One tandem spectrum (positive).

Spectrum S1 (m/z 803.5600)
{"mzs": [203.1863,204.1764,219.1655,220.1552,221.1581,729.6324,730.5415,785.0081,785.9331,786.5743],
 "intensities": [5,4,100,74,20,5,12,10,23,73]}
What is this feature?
Best ion formula, uncertain: C48H73N4O6+. What was isolated is the M+2 isotope of that ion. It comes off at 864 s.

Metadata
MS platform: LTQ Velos ETD
Study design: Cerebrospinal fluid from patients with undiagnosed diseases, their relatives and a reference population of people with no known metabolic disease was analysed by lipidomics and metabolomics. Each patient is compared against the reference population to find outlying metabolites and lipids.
Run type: pooled QC
Method: LC-MS/MS lipidomics, positive mode
Title: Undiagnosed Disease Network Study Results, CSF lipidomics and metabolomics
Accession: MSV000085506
